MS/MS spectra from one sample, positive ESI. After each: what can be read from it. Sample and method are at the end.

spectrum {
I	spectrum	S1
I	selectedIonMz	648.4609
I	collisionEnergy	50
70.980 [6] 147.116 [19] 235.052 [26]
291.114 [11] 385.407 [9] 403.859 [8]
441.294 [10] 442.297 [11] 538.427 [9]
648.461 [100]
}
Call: [M+H]+ of C42H63O3P; best candidate, uncertain: Irgafos 168, CC(C)(C)c1ccc(OP(Oc2ccc(C(C)(C)C)cc2C(C)(C)C)Oc2ccc(C(C)(C)C)cc2C(C)(C)C)c(C(C)(C)C)c1. Likely class: Benzene and substituted derivatives. What was isolated is the M+1 isotope of that ion. It comes off at 47 s.

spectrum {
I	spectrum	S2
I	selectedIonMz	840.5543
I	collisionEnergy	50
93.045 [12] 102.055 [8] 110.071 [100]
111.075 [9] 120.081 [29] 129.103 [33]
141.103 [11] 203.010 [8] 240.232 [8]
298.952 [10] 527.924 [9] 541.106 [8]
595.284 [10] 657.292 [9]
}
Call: Fragments with one fitting formula: 129.103 C6H13N2O+, 120.081 C8H10N+, 110.071 C5H8N3+, 102.055 C4H8NO2+, 93.045 C5H5N2+. Often a marker: 120.081 (phenylalanine immonium), 110.071 (histidine immonium); isomers are possible. The spectrum may be mixed. It comes off at 62 s.

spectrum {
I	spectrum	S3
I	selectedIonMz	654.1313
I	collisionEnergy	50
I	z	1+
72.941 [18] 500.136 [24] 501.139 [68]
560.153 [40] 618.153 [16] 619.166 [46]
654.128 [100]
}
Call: Unknown. It comes off at 85 s.

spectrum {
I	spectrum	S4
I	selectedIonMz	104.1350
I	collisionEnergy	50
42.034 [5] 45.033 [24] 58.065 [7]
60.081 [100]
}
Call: No confident match or formula. The spectrum may be mixed. It comes off at 226 s.

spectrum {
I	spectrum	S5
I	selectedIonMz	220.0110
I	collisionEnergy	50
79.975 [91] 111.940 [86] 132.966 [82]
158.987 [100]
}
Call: Likely inorganic or metal-containing ion. It comes off at 414 s.

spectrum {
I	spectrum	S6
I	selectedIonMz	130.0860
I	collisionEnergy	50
41.038 [17][C3H5+ (loss of C3H7NO2)] 57.070 [100][C4H9+ (loss of C2H3NO2)] 74.096 [52][C4H12N+ (loss of C2O2)]
76.955 [9] 84.044 [10][C4H6NO+ (loss of C2H6O)] 84.081 [82][C5H10N+ (loss of CH2O2)]
130.086 [33][C6H12NO2+ (precursor)]
}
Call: Ion C6H12NO2+, likely [M+H]+ of C6H11NO2; structure open. The spectrum may be mixed. It comes off at 480 s.
Candidates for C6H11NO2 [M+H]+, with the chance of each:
- Pipecolic acid, O=C(O)C1CCCCN1 0.35
- N-(2-methylpropyl)-2-oxoacetamide, CC(C)CNC(=O)C=O 0.04
- not listed 0.61

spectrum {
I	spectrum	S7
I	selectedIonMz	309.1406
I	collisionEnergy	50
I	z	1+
54.780 [46] 59.049 [100][C3H7O+]
}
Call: Ion formula probably C13H22N2NaO5+. Another ion of the same compound would help confirm this. The spectrum may be mixed. It comes off at 493 s.

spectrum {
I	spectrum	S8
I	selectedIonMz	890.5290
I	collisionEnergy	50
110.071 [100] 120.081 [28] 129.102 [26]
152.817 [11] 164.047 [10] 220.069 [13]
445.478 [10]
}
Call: Fragments with one fitting formula: 129.102 C6H13N2O+, 110.071 C5H8N3+. Often a marker: 110.071 (histidine immonium); isomers are possible. The spectrum may be mixed. It comes off at 652 s.

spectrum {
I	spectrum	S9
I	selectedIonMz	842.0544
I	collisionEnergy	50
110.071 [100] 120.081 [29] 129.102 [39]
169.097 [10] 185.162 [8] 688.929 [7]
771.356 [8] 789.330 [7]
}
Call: Fragments with one fitting formula: 169.097 C8H13N2O2+, 129.102 C6H13N2O+, 110.071 C5H8N3+. Often a marker: 110.071 (histidine immonium); isomers are possible. The spectrum may be mixed. It comes off at 747 s.

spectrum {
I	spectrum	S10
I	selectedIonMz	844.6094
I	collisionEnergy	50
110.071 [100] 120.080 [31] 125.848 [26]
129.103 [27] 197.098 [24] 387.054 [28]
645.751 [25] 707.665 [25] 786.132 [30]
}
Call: Fragments with one fitting formula: 120.080 C8H10N+, 110.071 C5H8N3+. Often a marker: 120.080 (phenylalanine immonium), 110.071 (histidine immonium); isomers are possible. It comes off at 747 s.

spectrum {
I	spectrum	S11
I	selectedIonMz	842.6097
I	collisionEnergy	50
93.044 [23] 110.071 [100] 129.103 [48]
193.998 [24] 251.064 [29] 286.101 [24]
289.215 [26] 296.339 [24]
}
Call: Fragments with one fitting formula: 110.071 C5H8N3+, 93.044 C5H5N2+. Often a marker: 110.071 (histidine immonium); isomers are possible. The spectrum may be mixed. It comes off at 758 s.

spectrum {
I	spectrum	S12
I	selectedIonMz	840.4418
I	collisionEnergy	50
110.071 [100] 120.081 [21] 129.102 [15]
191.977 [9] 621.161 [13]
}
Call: Fragments with one fitting formula: 129.102 C6H13N2O+, 120.081 C8H10N+, 110.071 C5H8N3+. Often a marker: 120.081 (phenylalanine immonium), 110.071 (histidine immonium); isomers are possible. It comes off at 763 s.

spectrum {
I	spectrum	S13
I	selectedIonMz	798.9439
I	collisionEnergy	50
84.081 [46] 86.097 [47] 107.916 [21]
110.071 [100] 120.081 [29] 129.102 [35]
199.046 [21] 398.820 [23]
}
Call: Fragments with one fitting formula: 129.102 C6H13N2O+, 110.071 C5H8N3+, 86.097 C5H12N+, 84.081 C5H10N+. Often a marker: 110.071 (histidine immonium), 86.097 (leucine or isoleucine immonium), 84.081 (lysine or pipecolate immonium); isomers are possible. It comes off at 765 s.

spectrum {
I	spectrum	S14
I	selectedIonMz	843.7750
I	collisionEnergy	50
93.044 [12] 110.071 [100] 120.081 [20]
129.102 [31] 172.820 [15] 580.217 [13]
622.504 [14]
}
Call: Fragments with one fitting formula: 129.102 C6H13N2O+, 110.071 C5H8N3+, 93.044 C5H5N2+. Often a marker: 110.071 (histidine immonium); isomers are possible. The spectrum may be mixed. It comes off at 787 s.

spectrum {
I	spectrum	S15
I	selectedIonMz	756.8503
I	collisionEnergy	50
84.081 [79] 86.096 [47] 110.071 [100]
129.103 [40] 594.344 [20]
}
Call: Fragments with one fitting formula: 110.071 C5H8N3+, 86.096 C5H12N+, 84.081 C5H10N+. Often a marker: 110.071 (histidine immonium), 86.096 (leucine or isoleucine immonium), 84.081 (lysine or pipecolate immonium); isomers are possible. It comes off at 788 s.

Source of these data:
Acquired on: Thermo Orbitrap Exploris 240
This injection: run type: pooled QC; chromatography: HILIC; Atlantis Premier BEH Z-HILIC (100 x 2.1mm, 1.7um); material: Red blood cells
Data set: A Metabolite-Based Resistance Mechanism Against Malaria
